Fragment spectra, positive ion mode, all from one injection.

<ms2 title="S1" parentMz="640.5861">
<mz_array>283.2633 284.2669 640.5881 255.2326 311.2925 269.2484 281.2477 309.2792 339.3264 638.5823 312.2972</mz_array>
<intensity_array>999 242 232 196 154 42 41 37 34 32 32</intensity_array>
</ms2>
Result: Tentative composition C39H78NO5+. RT 699 s.
Peak assignments: m/z 311.2925 C20H39O2+; m/z 283.2633 C18H35O2+; m/z 281.2477 C18H33O2+; m/z 269.2484 C17H33O2+; m/z 255.2326 C16H31O2+

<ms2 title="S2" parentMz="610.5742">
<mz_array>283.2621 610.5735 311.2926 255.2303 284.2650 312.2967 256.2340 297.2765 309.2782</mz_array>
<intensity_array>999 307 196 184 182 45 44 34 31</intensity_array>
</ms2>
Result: Tentative composition C38H76NO4+. (p = 0.82). RT 705 s.
Peak assignments: m/z 610.5735 precursor; m/z 311.2926 C20H39O2+; m/z 283.2621 C18H35O2+; m/z 255.2303 C16H31O2+
Structure candidates for C38H76NO4 [M]+, most likely first: bis(2-hexadecanoyloxyethyl)-dimethylazanium, CCCCCCCCCCCCCCCC(=O)OCC[N+](C)(C)CCOC(=O)CCCCCCCCCCCCCCC (36%); not listed (64%)

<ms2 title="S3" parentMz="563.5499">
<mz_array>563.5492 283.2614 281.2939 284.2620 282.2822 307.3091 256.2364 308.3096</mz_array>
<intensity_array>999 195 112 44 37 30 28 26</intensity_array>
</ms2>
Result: [M+H]+ of C36H70N2O2; a weak lead is CCCCCCCCCCCCCCCC(=O)OCCN1CCN=C1CCCCCCCCCCCCCCC or something close to it. (p = 0.55). RT 701 s.
Peak assignments: m/z 563.5492 precursor; m/z 307.3091 C20H39N2+; m/z 283.2614 C18H35O2+; m/z 282.2822 C18H36NO+; m/z 281.2939 C18H37N2+
Structure candidates for C36H70N2O2 [M+H]+, most likely first: CCCCCCCCCCCCCCCC(=O)OCCN1CCN=C1CCCCCCCCCCCCCCC (55%); not listed (45%)

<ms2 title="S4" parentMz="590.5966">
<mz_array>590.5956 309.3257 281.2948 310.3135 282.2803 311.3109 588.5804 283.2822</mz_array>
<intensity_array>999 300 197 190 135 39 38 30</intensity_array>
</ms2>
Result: Formula candidates: C38H76N3O+, score 0.63. The first would be C38H75N3O as [M+H]+. Assuming C38H76N3O+: assigned ions: 310.3135 C20H40NO+, 309.3257 C20H41N2+, 282.2803 C18H36NO+, 281.2948 C18H37N2+. RT 703 s.

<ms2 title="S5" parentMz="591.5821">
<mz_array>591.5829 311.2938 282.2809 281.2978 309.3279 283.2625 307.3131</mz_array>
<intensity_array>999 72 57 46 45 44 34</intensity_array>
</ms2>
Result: Tentative composition C38H75N2O2+. (p = 0.58). RT 750 s.
Peak assignments: m/z 591.5829 precursor; m/z 311.2938 C20H39O2+; m/z 309.3279 C20H41N2+; m/z 307.3131 C20H39N2+; m/z 283.2625 C18H35O2+; m/z 282.2809 C18H36NO+; m/z 281.2978 C18H37N2+

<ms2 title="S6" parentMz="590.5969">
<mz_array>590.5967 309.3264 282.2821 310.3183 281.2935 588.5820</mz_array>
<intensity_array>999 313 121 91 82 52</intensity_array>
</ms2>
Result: Formula candidates: C38H76N3O+, score 0.66. The first would be C38H75N3O as [M+H]+. Assuming C38H76N3O+: fragment formulas: 310.3183 C19H40N3+, 309.3264 C20H41N2+, 282.2821 C18H36NO+, 281.2935 C18H37N2+. RT 700 s.

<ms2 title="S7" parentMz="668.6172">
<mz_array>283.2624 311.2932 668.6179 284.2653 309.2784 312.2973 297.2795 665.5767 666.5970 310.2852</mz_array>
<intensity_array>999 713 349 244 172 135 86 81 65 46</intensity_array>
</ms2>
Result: Tentative composition C41H82NO5+. RT 749 s.
Peak assignments: m/z 668.6179 precursor; m/z 311.2932 C20H39O2+; m/z 309.2784 C20H37O2+; m/z 297.2795 C19H37O2+; m/z 283.2624 C18H35O2+

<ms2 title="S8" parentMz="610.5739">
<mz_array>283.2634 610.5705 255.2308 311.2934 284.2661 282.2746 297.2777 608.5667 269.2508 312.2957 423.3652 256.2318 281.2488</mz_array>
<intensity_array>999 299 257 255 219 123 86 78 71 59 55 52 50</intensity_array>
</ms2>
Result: Tentative composition C38H76NO4+. (p = 0.82). RT 704 s.
Peak assignments: m/z 311.2934 C20H39O2+; m/z 297.2777 C19H37O2+; m/z 283.2634 C18H35O2+; m/z 281.2488 C18H33O2+; m/z 255.2308 C16H31O2+
Structure candidates for C38H76NO4 [M]+, most likely first: bis(2-hexadecanoyloxyethyl)-dimethylazanium, CCCCCCCCCCCCCCCC(=O)OCC[N+](C)(C)CCOC(=O)CCCCCCCCCCCCCCC (36%); not listed (64%)

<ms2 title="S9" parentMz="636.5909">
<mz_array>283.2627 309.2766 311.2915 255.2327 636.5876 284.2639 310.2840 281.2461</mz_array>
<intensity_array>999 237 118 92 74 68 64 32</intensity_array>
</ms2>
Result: C40H78NO4+; most likely C40H78NO4 as [M]+. No structure assigned. Likely class: Fatty Acyls. (p = 0.86). RT 714 s.
Peak assignments: m/z 636.5876 precursor; m/z 311.2915 C20H39O2+; m/z 309.2766 C20H37O2+; m/z 283.2627 C18H35O2+; m/z 255.2327 C16H31O2+
Structure candidates for C40H78NO4 [M]+, most likely first: CCCCCCCCC=CCCCCCCCC(=O)OCC[N+](C)(C)CCOC(=O)CCCCCCCCCCCCCCC (in silico) (21%); not listed (79%)

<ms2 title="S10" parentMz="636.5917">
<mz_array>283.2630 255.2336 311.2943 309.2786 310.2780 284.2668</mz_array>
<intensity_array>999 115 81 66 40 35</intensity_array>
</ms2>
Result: C40H78NO4+; most likely C40H78NO4 as [M]+. No structure assigned. (p = 0.84). RT 711 s.
Peak assignments: m/z 311.2943 C20H39O2+; m/z 309.2786 C20H37O2+; m/z 283.2630 C18H35O2+; m/z 255.2336 C16H31O2+
Structure candidates for C40H78NO4 [M]+, most likely first: CCCCCCCCC=CCCCCCCCC(=O)OCC[N+](C)(C)CCOC(=O)CCCCCCCCCCCCCCC (in silico) (21%); not listed (79%)

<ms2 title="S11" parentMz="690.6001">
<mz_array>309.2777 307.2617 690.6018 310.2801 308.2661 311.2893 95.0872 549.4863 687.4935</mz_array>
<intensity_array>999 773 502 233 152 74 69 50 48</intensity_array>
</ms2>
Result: C43H80NO5+; most likely C43H80NO5 as [M]+. No structure assigned. (p = 0.75). RT 694 s.
Peak assignments: m/z 690.6018 precursor; m/z 549.4863 C35H65O4+; m/z 309.2777 C20H37O2+; m/z 307.2617 C20H35O2+; m/z 95.0872 C7H11+
Structure candidates for C43H80NO5 [M]+, most likely first: CCCCCC=CCC=CCCCCCCCC(=O)OCC[N+](C)(CCO)CCOC(=O)CCCCCCCC=CCCCCCCCC (34%); not listed (66%)

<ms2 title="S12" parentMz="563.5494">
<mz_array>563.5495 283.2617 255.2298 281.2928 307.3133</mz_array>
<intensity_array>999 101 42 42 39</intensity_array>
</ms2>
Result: Tentative composition C36H71N2O2+. (p = 0.52). RT 704 s.
Peak assignments: m/z 563.5495 precursor; m/z 307.3133 C20H39N2+; m/z 283.2617 C18H35O2+; m/z 281.2928 C18H37N2+; m/z 255.2298 C16H31O2+
Structure candidates for C36H70N2O2 [M+H]+, most likely first: CCCCCCCCCCCCCCCC(=O)OCCN1CCN=C1CCCCCCCCCCCCCCC (14%); N-octadecanoyliminooctadecanamide, CCCCCCCCCCCCCCCCCC(=O)N=NC(=O)CCCCCCCCCCCCCCCCC (3%); CCCCCCCCCCCCCCCC(=O)OC(CC)(CCCCCCCCCCCCCC)C1=NCCN1 (3%); not listed (80%)

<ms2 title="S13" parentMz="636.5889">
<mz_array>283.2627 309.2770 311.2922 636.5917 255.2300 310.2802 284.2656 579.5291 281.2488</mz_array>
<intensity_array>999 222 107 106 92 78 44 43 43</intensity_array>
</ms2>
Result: C40H78NO4+; most likely C40H78NO4 as [M]+. No structure assigned. Likely class: Fatty Acyls. (p = 0.86). RT 715 s.
Peak assignments: m/z 636.5917 precursor; m/z 579.5291 C37H71O4+ (C3H7N lost); m/z 311.2922 C20H39O2+; m/z 309.2770 C20H37O2+; m/z 283.2627 C18H35O2+; m/z 281.2488 C18H33O2+; m/z 255.2300 C16H31O2+
Structure candidates for C40H78NO4 [M]+, most likely first: CCCCCCCCC=CCCCCCCCC(=O)OCC[N+](C)(C)CCOC(=O)CCCCCCCCCCCCCCC (in silico) (21%); not listed (79%)

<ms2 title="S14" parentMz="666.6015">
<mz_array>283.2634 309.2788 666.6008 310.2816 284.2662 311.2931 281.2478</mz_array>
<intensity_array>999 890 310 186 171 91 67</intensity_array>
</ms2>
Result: C41H80NO5+; most likely C41H80NO5 as [M]+. No structure assigned. (p = 0.88). RT 703 s.
Peak assignments: m/z 666.6008 precursor; m/z 311.2931 C20H39O2+; m/z 309.2788 C20H37O2+; m/z 283.2634 C18H35O2+; m/z 281.2478 C18H33O2+
Structure candidates for C41H80NO5 [M]+, most likely first: CCCCCCCCC=CCCCCCCCC(=O)OCC[N+](C)(CCO)CCOC(=O)CCCCCCCCCCCCCCC (in silico) (20%); not listed (80%)

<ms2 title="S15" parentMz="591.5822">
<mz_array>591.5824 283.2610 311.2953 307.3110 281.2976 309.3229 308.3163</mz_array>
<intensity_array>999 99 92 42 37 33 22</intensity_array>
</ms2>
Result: Tentative composition C38H75N2O2+. (p = 0.58). RT 753 s.
Peak assignments: m/z 591.5824 precursor; m/z 311.2953 C20H39O2+; m/z 309.3229 C20H41N2+; m/z 307.3110 C20H39N2+; m/z 283.2610 C18H35O2+; m/z 281.2976 C18H37N2+

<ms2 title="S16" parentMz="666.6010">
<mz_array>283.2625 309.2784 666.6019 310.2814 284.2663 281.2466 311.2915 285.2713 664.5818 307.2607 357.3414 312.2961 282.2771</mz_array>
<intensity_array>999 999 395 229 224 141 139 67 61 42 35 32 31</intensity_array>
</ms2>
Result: C41H80NO5+; most likely C41H80NO5 as [M]+. No structure assigned. (p = 0.88). RT 702 s.
Peak assignments: m/z 666.6019 precursor; m/z 311.2915 C20H39O2+; m/z 309.2784 C20H37O2+; m/z 307.2607 C20H35O2+; m/z 283.2625 C18H35O2+; m/z 281.2466 C18H33O2+
Structure candidates for C41H80NO5 [M]+, most likely first: CCCCCCCCC=CCCCCCCCC(=O)OCC[N+](C)(CCO)CCOC(=O)CCCCCCCCCCCCCCC (in silico) (20%); not listed (80%)

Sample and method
Study organism: Homo sapiens
MS platform: maXis
Sample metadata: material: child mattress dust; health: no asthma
Study: Mattress Dust
MassIVE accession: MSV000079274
